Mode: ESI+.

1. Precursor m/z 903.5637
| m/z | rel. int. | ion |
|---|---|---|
| 465.2277 | 13 |  |
| 466.2345 | 13 |  |
| 493.2638 | 12 |  |
| 503.2446 | 85 | C32H31N4O2+ |
| 521.2550 | 48 | C32H33N4O3+ |
| 537.2498 | 77 | C32H33N4O4+ |
| 538.2576 | 100 | C34H36NO5+ |
| 547.2506 | 19 |  |
| 565.2627 | 72 |  |
| 607.2773 | 13 |  |
Result: [M+H]+ of C55H74N4O7; a weak lead is C=Cc1c(C)c2cc3nc(c4c5nc(cc6[nH]c(cc1[nH]2)c(C)c6CC)C(C)=C5C(=O)OC4(O)C(=O)OC)C(CCC(=O)OCC=C(C)CCCC(C)CCCC(C)CCCC(C)C)C3C or something close to it. A better scan would help confirm this. tR 1459 s.
Structure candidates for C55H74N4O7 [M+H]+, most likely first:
- C=Cc1c(C)c2cc3nc(c4c5nc(cc6[nH]c(cc1[nH]2)c(C)c6CC)C(C)=C5C(=O)OC4(O)C(=O)OC)C(CCC(=O)OCC=C(C)CCCC(C)CCCC(C)CCCC(C)C)C3C (0.55)
- other (0.45)

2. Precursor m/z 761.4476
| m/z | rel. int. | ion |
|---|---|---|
| 115.0366 | 9 | C3H8NaO3+ |
| 149.0203 | 12 | C6H6NaO3+ |
| 184.0730 | 12 | C9H12O4+• |
| 230.9918 | 12 |  |
| 249.0026 | 14 |  |
| 285.2422 | 51 | C17H33O3+ |
| 307.2251 | 12 |  |
| 325.2343 | 100 | C17H34NaO4+ |
| 350.9937 | 6 |  |
| 535.4333 | 64 | C31H60NaO5+ |
Result: A weak lead: SQDG 28:0, C37H70O12S, [M+Na]+. tR 1478 s.

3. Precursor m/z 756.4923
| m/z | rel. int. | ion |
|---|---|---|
| 71.0854 | 7 | C5H11+ |
| 85.1008 | 7 | C6H13+ |
| 95.0853 | 12 | C7H11+ |
| 109.1010 | 10 | C8H13+ |
| 123.1166 | 7 | C9H15+ |
| 191.0002 | 6 | C6H7O5S+ |
| 211.2055 | 15 | C14H27O+ |
| 229.2154 | 8 | C14H29O2+ |
| 285.2422 | 100 | C17H33O3+ |
| 495.4428 | 9 |  |
Result: Likely the lipid SQDG 28:0 (C37H70O12S, [M+NH4]+). tR 1477 s.

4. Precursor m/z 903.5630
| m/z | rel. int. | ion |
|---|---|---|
| 465.2273 | 15 |  |
| 493.2595 | 16 | C31H33N4O2+ |
| 503.2441 | 82 | C32H31N4O2+ |
| 521.2557 | 41 |  |
| 537.2497 | 74 | C32H33N4O4+ |
| 538.2571 | 100 |  |
| 547.2330 | 18 | C33H31N4O4+ |
| 565.2438 | 71 | C33H33N4O5+ |
| 607.2533 | 13 | C35H35N4O6+ |
| 625.2673 | 11 |  |
Result: [M+H]+ of C55H74N4O7; a weak lead is C=Cc1c(C)c2cc3nc(c4c5nc(cc6[nH]c(cc1[nH]2)c(C)c6CC)C(C)=C5C(=O)OC4(O)C(=O)OC)C(CCC(=O)OCC=C(C)CCCC(C)CCCC(C)CCCC(C)C)C3C or something close to it. A better scan would help confirm this. tR 1469 s.
Structure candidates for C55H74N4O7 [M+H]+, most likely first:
- C=Cc1c(C)c2cc3nc(c4c5nc(cc6[nH]c(cc1[nH]2)c(C)c6CC)C(C)=C5C(=O)OC4(O)C(=O)OC)C(CCC(=O)OCC=C(C)CCCC(C)CCCC(C)CCCC(C)C)C3C (0.54)
- other (0.46)

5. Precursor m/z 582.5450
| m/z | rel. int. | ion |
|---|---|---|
| 83.0853 | 5 | C6H11+ |
| 90.0547 | 29 | C3H8NO2+ |
| 91.0581 | 5 |  |
| 95.0853 | 5 | C7H11+ |
| 256.2683 | 5 |  |
| 266.2861 | 14 |  |
| 278.2835 | 100 | C19H36N+ |
| 316.2569 | 41 |  |
| 482.5036 | 5 |  |
| 570.0746 | 7 |  |
Result: A weak lead: Cer 36:1;O3, C36H71NO4, [M+H]+. tR 1472 s.

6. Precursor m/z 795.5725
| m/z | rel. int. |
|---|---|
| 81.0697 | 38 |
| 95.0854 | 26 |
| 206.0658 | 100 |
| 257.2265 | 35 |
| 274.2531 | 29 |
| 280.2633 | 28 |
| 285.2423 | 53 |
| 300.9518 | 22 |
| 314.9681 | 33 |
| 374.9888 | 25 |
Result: By mass alone: 95.0854 C7H11+, 81.0697 C6H9+. tR 1494 s.

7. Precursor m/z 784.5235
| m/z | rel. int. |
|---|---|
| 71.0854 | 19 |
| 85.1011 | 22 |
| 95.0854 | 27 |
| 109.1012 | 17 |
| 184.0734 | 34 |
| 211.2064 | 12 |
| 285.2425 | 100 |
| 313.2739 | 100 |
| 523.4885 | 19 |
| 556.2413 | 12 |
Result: By mass alone: 109.1012 C8H13+, 95.0854 C7H11+, 85.1011 C6H13+, 71.0854 C5H11+. tR 1419 s.

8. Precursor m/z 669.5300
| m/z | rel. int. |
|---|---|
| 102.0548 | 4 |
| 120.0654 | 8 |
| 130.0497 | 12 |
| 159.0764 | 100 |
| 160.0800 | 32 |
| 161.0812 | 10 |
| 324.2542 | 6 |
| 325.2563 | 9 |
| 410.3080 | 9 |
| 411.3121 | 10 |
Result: By mass alone: 159.0764 C6H11N2O3+, 130.0497 C5H8NO3+, 120.0654 C4H10NO3+. tR 1403 s.

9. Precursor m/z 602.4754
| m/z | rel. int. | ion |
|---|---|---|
| 362.2667 | 100 | C20H37NNaO3+ |
| 363.2693 | 11 |  |
Result: [M+Na]+ of C35H65NO5; a weak lead is 2-[9-[(Z)-pentadec-9-enoyl]oxyoctadecanoylamino]acetic acid, CCCCCC=CCCCCCCCC(=O)OC(CCCCCCCCC)CCCCCCCC(=O)NCC(=O)O or something close to it. tR 1458 s.
Structure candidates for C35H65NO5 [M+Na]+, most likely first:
- 2-[9-[(Z)-pentadec-9-enoyl]oxyoctadecanoylamino]acetic acid, CCCCCC=CCCCCCCCC(=O)OC(CCCCCCCCC)CCCCCCCC(=O)NCC(=O)O (0.17)
- COC(=O)CNC(=O)CC(CCCCCCCCCCCC(C)C)OC(=O)CCC=CCCCCCCCC(C)C (0.13)
- CC(C)CCCCCCCC=CCCC(=O)OC(CCCCCCCCCCCCC(C)C)CC(=O)NCC(=O)O (in silico) (0.05)
- other (0.65)

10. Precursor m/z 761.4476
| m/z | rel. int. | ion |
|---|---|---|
| 149.0209 | 12 | C6H6NaO3+ |
| 184.0743 | 29 |  |
| 230.9945 | 16 |  |
| 236.1485 | 27 |  |
| 249.0046 | 12 | C6H10NaO7S+ |
| 285.2422 | 38 | C17H33O3+ |
| 307.2267 | 16 | C19H31O3+ |
| 325.2350 | 100 | C17H34NaO4+ |
| 474.3886 | 12 |  |
| 535.4496 | 58 |  |
Result: Likely formula C37H70O12S ([M+Na]+, ion C37H70NaO12S+). A better scan would help confirm this. tR 1400 s.

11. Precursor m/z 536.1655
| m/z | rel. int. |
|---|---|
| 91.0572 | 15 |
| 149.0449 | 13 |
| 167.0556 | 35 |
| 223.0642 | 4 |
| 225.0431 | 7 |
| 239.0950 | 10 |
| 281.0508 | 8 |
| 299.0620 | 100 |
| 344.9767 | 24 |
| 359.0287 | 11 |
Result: Reads as siloxane background ion. tR 1446 s.

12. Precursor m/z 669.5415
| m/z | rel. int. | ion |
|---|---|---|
| 91.8777 | 8 |  |
| 159.0762 | 100 | C6H11N2O3+ |
| 233.8203 | 7 |  |
| 280.2658 | 7 |  |
| 326.2728 | 10 |  |
| 409.3161 | 18 | C21H45O7+ |
| 500.1281 | 7 |  |
| 554.4545 | 7 |  |
| 584.6525 | 7 |  |
| 584.7502 | 7 |  |
Result: Likely formula C38H72N2O7 ([M+H]+, ion C38H73N2O7+). A better scan would help confirm this. tR 1451 s.
Structure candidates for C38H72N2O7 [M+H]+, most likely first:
- CC(C)CCCCCCCCCCCC(=O)OC(CCCCCCCCCCCC(C)C)CC(=O)NCC(=O)NC(C(=O)O)C(C)O (0.30)
- other (0.70)

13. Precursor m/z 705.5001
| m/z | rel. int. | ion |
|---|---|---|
| 71.0853 | 13 | C5H11+ |
| 85.1010 | 8 | C6H13+ |
| 327.0298 | 3 |  |
| 327.0780 | 100 | C18H16O4P+ |
| 328.0808 | 5 |  |
| 453.2190 | 38 | C27H34O4P+ |
| 454.2224 | 4 |  |
| 579.3815 | 7 |  |
Result: Ion formula probably C45H70O4P+. tR 1397 s.
Structure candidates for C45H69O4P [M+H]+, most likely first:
- tris(2-nonylphenyl) phosphate, CCCCCCCCCc1ccccc1OP(=O)(Oc1ccccc1CCCCCCCCC)Oc1ccccc1CCCCCCCCC (0.09)
- tris[2-(7-methyloctyl)phenyl] phosphate, CC(C)CCCCCCc1ccccc1OP(=O)(Oc1ccccc1CCCCCCC(C)C)Oc1ccccc1CCCCCCC(C)C (0.07)
- tris(4-nonylphenyl) phosphate, CCCCCCCCCc1ccc(OP(=O)(Oc2ccc(CCCCCCCCC)cc2)Oc2ccc(CCCCCCCCC)cc2)cc1 (0.07)
- CCCCCCC(C)(C)c1ccc(OP(=O)(Oc2ccc(C(C)(C)CCCCCC)cc2)Oc2ccc(C(C)(C)CCCCCC)cc2)cc1 (in silico) (0.04)
- other (0.73)

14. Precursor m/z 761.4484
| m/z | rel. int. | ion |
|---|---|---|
| 149.0203 | 11 | C6H6NaO3+ |
| 184.0721 | 23 | C9H12O4+• |
| 230.9923 | 13 |  |
| 249.0034 | 17 |  |
| 255.2318 | 12 | C16H31O2+ |
| 285.2431 | 40 | C17H33O3+ |
| 307.2256 | 17 | C19H31O3+ |
| 325.2356 | 100 | C17H34NaO4+ |
| 390.2888 | 10 |  |
| 535.4325 | 79 | C31H60NaO5+ |
Result: A weak lead: SQDG 28:0, C37H70O12S, [M+Na]+. tR 1427 s.

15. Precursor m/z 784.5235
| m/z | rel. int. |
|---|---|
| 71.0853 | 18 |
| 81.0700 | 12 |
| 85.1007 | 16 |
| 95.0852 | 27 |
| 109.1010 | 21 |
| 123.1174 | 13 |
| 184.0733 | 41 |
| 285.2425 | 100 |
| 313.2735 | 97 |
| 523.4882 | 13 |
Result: By mass alone: 109.1010 C8H13+, 95.0852 C7H11+, 85.1007 C6H13+, 81.0700 C6H9+, 71.0853 C5H11+. tR 1399 s.

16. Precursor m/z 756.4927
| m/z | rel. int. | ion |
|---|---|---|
| 71.0854 | 8 | C5H11+ |
| 85.1011 | 6 | C6H13+ |
| 95.0854 | 13 | C7H11+ |
| 109.1012 | 9 | C8H13+ |
| 123.1172 | 6 | C9H15+ |
| 184.0739 | 8 |  |
| 211.2058 | 13 | C14H27O+ |
| 229.2161 | 7 | C14H29O2+ |
| 285.2428 | 100 | C17H33O3+ |
| 495.4416 | 9 | C31H59O4+ |
Result: Likely the lipid SQDG 28:0 (C37H70O12S, [M+NH4]+). tR 1428 s.

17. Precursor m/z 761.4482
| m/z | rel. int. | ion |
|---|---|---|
| 184.0734 | 17 | C9H12O4+• |
| 195.0057 | 10 |  |
| 230.9942 | 16 |  |
| 249.0052 | 18 | C8H9O7S+ |
| 285.2423 | 41 | C17H33O3+ |
| 307.2284 | 11 |  |
| 325.2349 | 100 | C17H34NaO4+ |
| 535.3698 | 10 |  |
| 535.4518 | 64 | C32H64NaO2S+ |
| 711.7784 | 9 |  |
Result: Likely formula C37H70O12S ([M+Na]+, ion C37H70NaO12S+). Likely class: Glycerolipids. A better scan would help confirm this. tR 1428 s.

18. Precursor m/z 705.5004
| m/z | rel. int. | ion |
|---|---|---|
| 57.0697 | 3 |  |
| 71.0853 | 12 | C5H11+ |
| 85.1009 | 11 | C6H13+ |
| 184.0731 | 18 |  |
| 251.0457 | 4 |  |
| 327.0778 | 100 | C18H16O4P+ |
| 453.2183 | 39 | C27H34O4P+ |
| 579.3596 | 8 | C36H52O4P+ |
Result: Ion formula probably C45H70O4P+. tR 1436 s.
Structure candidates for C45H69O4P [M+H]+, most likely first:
- tris(2-nonylphenyl) phosphate, CCCCCCCCCc1ccccc1OP(=O)(Oc1ccccc1CCCCCCCCC)Oc1ccccc1CCCCCCCCC (0.09)
- tris[2-(7-methyloctyl)phenyl] phosphate, CC(C)CCCCCCc1ccccc1OP(=O)(Oc1ccccc1CCCCCCC(C)C)Oc1ccccc1CCCCCCC(C)C (0.07)
- tris(4-nonylphenyl) phosphate, CCCCCCCCCc1ccc(OP(=O)(Oc2ccc(CCCCCCCCC)cc2)Oc2ccc(CCCCCCCCC)cc2)cc1 (0.07)
- CCCCCCC(C)(C)c1ccc(OP(=O)(Oc2ccc(C(C)(C)CCCCCC)cc2)Oc2ccc(C(C)(C)CCCCCC)cc2)cc1 (in silico) (0.04)
- other (0.73)

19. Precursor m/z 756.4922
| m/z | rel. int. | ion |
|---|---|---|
| 71.0853 | 8 | C5H11+ |
| 81.0697 | 7 | C6H9+ |
| 95.0852 | 13 | C7H11+ |
| 109.1009 | 9 | C8H13+ |
| 123.1166 | 6 | C9H15+ |
| 184.0736 | 6 |  |
| 211.2054 | 14 | C14H27O+ |
| 229.2159 | 8 | C14H29O2+ |
| 285.2424 | 100 | C17H33O3+ |
| 495.4405 | 9 | C31H59O4+ |
Result: Likely the lipid SQDG 28:0 (C37H70O12S, [M+NH4]+). tR 1416 s.

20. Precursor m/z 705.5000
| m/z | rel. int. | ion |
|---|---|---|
| 57.0698 | 3 |  |
| 71.0854 | 13 | C5H11+ |
| 85.1011 | 9 | C6H13+ |
| 327.0784 | 100 | C18H16O4P+ |
| 328.0820 | 6 |  |
| 453.2192 | 40 | C27H34O4P+ |
| 454.2210 | 4 |  |
| 579.3799 | 9 |  |
Result: Ion formula probably C45H70O4P+. tR 1398 s.
Structure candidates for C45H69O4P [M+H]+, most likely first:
- tris(2-nonylphenyl) phosphate, CCCCCCCCCc1ccccc1OP(=O)(Oc1ccccc1CCCCCCCCC)Oc1ccccc1CCCCCCCCC (0.09)
- tris[2-(7-methyloctyl)phenyl] phosphate, CC(C)CCCCCCc1ccccc1OP(=O)(Oc1ccccc1CCCCCCC(C)C)Oc1ccccc1CCCCCCC(C)C (0.07)
- tris(4-nonylphenyl) phosphate, CCCCCCCCCc1ccc(OP(=O)(Oc2ccc(CCCCCCCCC)cc2)Oc2ccc(CCCCCCCCC)cc2)cc1 (0.07)
- CCCCCCC(C)(C)c1ccc(OP(=O)(Oc2ccc(C(C)(C)CCCCCC)cc2)Oc2ccc(C(C)(C)CCCCCC)cc2)cc1 (in silico) (0.04)
- other (0.73)

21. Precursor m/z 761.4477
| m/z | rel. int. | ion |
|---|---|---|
| 149.0200 | 11 | C6H6NaO3+ |
| 184.0723 | 12 | C9H12O4+• |
| 195.0019 | 8 |  |
| 230.9928 | 9 |  |
| 249.0040 | 16 | C6H10NaO7S+ |
| 285.2424 | 48 | C17H33O3+ |
| 307.2262 | 14 | C19H31O3+ |
| 325.2347 | 100 | C17H34NaO4+ |
| 341.0532 | 11 | C11H17O10S+ |
| 535.4319 | 67 | C31H60NaO5+ |
Result: A weak lead: SQDG 28:0, C37H70O12S, [M+Na]+. tR 1476 s.

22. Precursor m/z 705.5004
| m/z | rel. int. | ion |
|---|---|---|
| 57.0697 | 4 |  |
| 71.0854 | 16 | C5H11+ |
| 85.1010 | 12 | C6H13+ |
| 184.0737 | 10 |  |
| 327.0783 | 100 | C18H16O4P+ |
| 328.0815 | 8 |  |
| 453.2192 | 40 | C27H34O4P+ |
| 454.2209 | 4 |  |
| 579.3809 | 8 |  |
Result: Ion formula probably C45H70O4P+. tR 1426 s.
Structure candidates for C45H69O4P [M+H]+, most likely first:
- tris(2-nonylphenyl) phosphate, CCCCCCCCCc1ccccc1OP(=O)(Oc1ccccc1CCCCCCCCC)Oc1ccccc1CCCCCCCCC (0.09)
- tris[2-(7-methyloctyl)phenyl] phosphate, CC(C)CCCCCCc1ccccc1OP(=O)(Oc1ccccc1CCCCCCC(C)C)Oc1ccccc1CCCCCCC(C)C (0.07)
- tris(4-nonylphenyl) phosphate, CCCCCCCCCc1ccc(OP(=O)(Oc2ccc(CCCCCCCCC)cc2)Oc2ccc(CCCCCCCCC)cc2)cc1 (0.07)
- CCCCCCC(C)(C)c1ccc(OP(=O)(Oc2ccc(C(C)(C)CCCCCC)cc2)Oc2ccc(C(C)(C)CCCCCC)cc2)cc1 (in silico) (0.04)
- other (0.73)

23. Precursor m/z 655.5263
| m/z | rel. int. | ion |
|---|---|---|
| 120.0656 | 8 | C4H10NO3+ |
| 130.0499 | 10 | C5H8NO3+ |
| 145.0609 | 14 | C5H9N2O3+ |
| 159.0766 | 100 | C6H11N2O3+ |
| 237.2211 | 5 | C16H29O+ |
| 312.2531 | 5 | C18H34NO3+ |
| 326.2689 | 13 | C19H36NO3+ |
| 377.2795 | 4 |  |
| 395.2910 | 15 | C22H39N2O4+ |
| 413.3004 | 7 | C22H41N2O5+ |
Result: Likely formula C37H70N2O7 ([M+H]+, ion C37H71N2O7+). Likely class: Carboxylic acids and derivatives. tR 1431 s.
Structure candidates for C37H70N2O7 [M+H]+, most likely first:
- CC(C)CCCCCCCCCCCC(=O)OC(CCCCCCCCCCCC(C)C)CC(=O)NCC(=O)NC(CO)C(=O)O (0.30)
- NAGlySer 15:0/17:0, CCCCCCCCCCCCCCC(=O)OC(CCCCCCCC)CCCCCCCC(=O)NCC(=O)NC(CO)C(=O)O (0.13)
- other (0.57)

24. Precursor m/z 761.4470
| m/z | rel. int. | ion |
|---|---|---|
| 149.0199 | 10 | C6H6NaO3+ |
| 184.0736 | 22 | C9H12O4+• |
| 230.9930 | 13 |  |
| 236.1490 | 26 |  |
| 249.0039 | 16 | C6H10NaO7S+ |
| 285.2418 | 47 | C17H33O3+ |
| 307.2251 | 13 |  |
| 325.2345 | 100 | C17H34NaO4+ |
| 535.4307 | 75 |  |
| 572.3513 | 5 |  |
Result: A weak lead: SQDG 28:0, C37H70O12S, [M+Na]+. tR 1405 s.

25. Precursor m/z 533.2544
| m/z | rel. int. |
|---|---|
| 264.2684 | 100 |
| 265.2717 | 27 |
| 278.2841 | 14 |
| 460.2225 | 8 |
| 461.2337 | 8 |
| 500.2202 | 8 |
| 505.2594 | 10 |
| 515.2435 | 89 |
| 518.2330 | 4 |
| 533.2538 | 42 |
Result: Ion formula probably C33H33N4O3+. Some main peaks are unassigned, so the spectrum may be mixed. tR 1443 s.

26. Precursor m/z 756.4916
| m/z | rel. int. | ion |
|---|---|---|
| 71.0853 | 7 | C5H11+ |
| 81.0698 | 6 | C6H9+ |
| 95.0853 | 12 | C7H11+ |
| 109.1010 | 7 | C8H13+ |
| 123.1165 | 6 | C9H15+ |
| 184.0730 | 6 |  |
| 211.2055 | 15 | C14H27O+ |
| 229.2163 | 6 | C14H29O2+ |
| 285.2423 | 100 | C17H33O3+ |
| 495.4404 | 10 | C31H59O4+ |
Result: Likely the lipid SQDG 28:0 (C37H70O12S, [M+NH4]+). tR 1405 s.

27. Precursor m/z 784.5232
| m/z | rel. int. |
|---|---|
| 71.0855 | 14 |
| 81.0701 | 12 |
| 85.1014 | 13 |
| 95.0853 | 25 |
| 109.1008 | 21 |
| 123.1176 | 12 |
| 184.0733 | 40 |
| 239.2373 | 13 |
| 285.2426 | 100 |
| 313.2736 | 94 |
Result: By mass alone: 109.1008 C8H13+, 95.0853 C7H11+, 85.1014 C6H13+, 81.0701 C6H9+, 71.0855 C5H11+. tR 1398 s.

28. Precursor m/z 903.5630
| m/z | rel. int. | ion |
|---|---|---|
| 465.2296 | 14 | C31H31NO3+• |
| 493.2593 | 15 |  |
| 503.2438 | 85 |  |
| 521.2547 | 43 | C32H33N4O3+ |
| 537.2494 | 71 | C32H33N4O4+ |
| 538.2573 | 100 | C34H36NO5+ |
| 547.2335 | 17 | C33H31N4O4+ |
| 565.2449 | 78 | C33H33N4O5+ |
| 607.2724 | 11 |  |
| 625.2675 | 11 |  |
Result: [M+H]+ of C55H74N4O7; a weak lead is C=Cc1c(C)c2cc3nc(c4c5nc(cc6[nH]c(cc1[nH]2)c(C)c6CC)C(C)=C5C(=O)OC4(O)C(=O)OC)C(CCC(=O)OCC=C(C)CCCC(C)CCCC(C)CCCC(C)C)C3C or something close to it. Likely class: Tetrapyrroles and derivatives. A better scan would help confirm this. tR 1458 s.
Structure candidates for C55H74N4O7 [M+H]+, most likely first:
- C=Cc1c(C)c2cc3nc(c4c5nc(cc6[nH]c(cc1[nH]2)c(C)c6CC)C(C)=C5C(=O)OC4(O)C(=O)OC)C(CCC(=O)OCC=C(C)CCCC(C)CCCC(C)CCCC(C)C)C3C (0.55)
- other (0.45)

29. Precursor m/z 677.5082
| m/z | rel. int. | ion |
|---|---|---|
| 128.0314 | 5 | C3H7NNaO3+ |
| 348.2526 | 4 | C21H34NO3+ |
| 417.2696 | 8 |  |
| 435.2071 | 4 |  |
| 435.2827 | 100 | C22H40N2NaO5+ |
| 449.2975 | 13 | C23H42N2NaO5+ |
| 590.4758 | 7 |  |
Result: [M+Na]+ of C37H70N2O7; a weak lead is CC(C)CCCCCCCCCCCC(=O)OC(CCCCCCCCCCCC(C)C)CC(=O)NCC(=O)NC(CO)C(=O)O or something close to it. tR 1431 s.
Structure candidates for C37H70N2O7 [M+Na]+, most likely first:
- CC(C)CCCCCCCCCCCC(=O)OC(CCCCCCCCCCCC(C)C)CC(=O)NCC(=O)NC(CO)C(=O)O (0.35)
- NAGlySer 15:0/17:0, CCCCCCCCCCCCCCC(=O)OC(CCCCCCCC)CCCCCCCC(=O)NCC(=O)NC(CO)C(=O)O (0.06)
- other (0.59)

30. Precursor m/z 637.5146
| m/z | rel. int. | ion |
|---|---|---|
| 116.0343 | 12 | C4H6NO3+ |
| 121.1012 | 3 |  |
| 145.0609 | 100 | C5H9N2O3+ |
| 159.0764 | 8 | C6H11N2O3+ |
| 233.2254 | 4 |  |
| 303.1920 | 4 |  |
| 377.2853 | 3 |  |
| 379.1897 | 9 |  |
| 395.2901 | 10 | C22H39N2O4+ |
Result: Ion formula probably C37H69N2O6+. Another ion of the same compound would help confirm this. tR 1423 s.

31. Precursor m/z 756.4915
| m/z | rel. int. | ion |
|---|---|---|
| 71.0853 | 9 | C5H11+ |
| 85.1008 | 7 | C6H13+ |
| 95.0852 | 10 | C7H11+ |
| 109.1009 | 9 | C8H13+ |
| 123.1170 | 6 | C9H15+ |
| 184.0728 | 6 |  |
| 211.2055 | 14 | C14H27O+ |
| 229.2162 | 7 | C14H29O2+ |
| 285.2423 | 100 | C17H33O3+ |
| 495.4402 | 9 | C31H59O4+ |
Result: Likely the lipid SQDG 28:0 (C37H70O12S, [M+NH4]+). tR 1414 s.

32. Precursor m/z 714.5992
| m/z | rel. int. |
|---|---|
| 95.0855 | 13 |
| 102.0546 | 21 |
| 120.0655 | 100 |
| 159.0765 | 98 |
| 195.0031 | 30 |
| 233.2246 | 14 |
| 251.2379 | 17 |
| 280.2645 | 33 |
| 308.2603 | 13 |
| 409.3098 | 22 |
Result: By mass alone: 159.0765 C6H11N2O3+, 120.0655 C4H10NO3+, 102.0546 C4H8NO2+, 95.0855 C7H11+. tR 1456 s.

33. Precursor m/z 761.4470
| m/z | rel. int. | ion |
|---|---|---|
| 149.0208 | 7 | C6H6NaO3+ |
| 184.0726 | 20 | C9H12O4+• |
| 230.9925 | 12 |  |
| 236.1494 | 11 |  |
| 249.0022 | 19 |  |
| 285.2416 | 44 | C17H33O3+ |
| 307.2242 | 10 | C17H32NaO3+ |
| 325.2344 | 100 | C17H34NaO4+ |
| 535.4311 | 69 |  |
| 701.1588 | 7 |  |
Result: A weak lead: SQDG 28:0, C37H70O12S, [M+Na]+. tR 1413 s.

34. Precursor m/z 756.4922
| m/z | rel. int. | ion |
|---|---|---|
| 71.0853 | 7 | C5H11+ |
| 85.1011 | 6 | C6H13+ |
| 95.0853 | 13 | C7H11+ |
| 109.1009 | 9 | C8H13+ |
| 123.1173 | 5 | C9H15+ |
| 184.0730 | 6 |  |
| 211.2054 | 15 | C14H27O+ |
| 229.2161 | 7 | C14H29O2+ |
| 285.2422 | 100 | C17H33O3+ |
| 495.4547 | 9 | C35H59O+ |
Result: Likely the lipid SQDG 28:0 (C37H70O12S, [M+NH4]+). tR 1439 s.

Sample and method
Source given for the study: environmental samples
Instrument: Q Exactive
Preparation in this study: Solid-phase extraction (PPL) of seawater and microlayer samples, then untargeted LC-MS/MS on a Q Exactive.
Extract: solid-phase extraction (PPL)
Setting: seaspray mesocosm
Material: total organic matter
Dataset: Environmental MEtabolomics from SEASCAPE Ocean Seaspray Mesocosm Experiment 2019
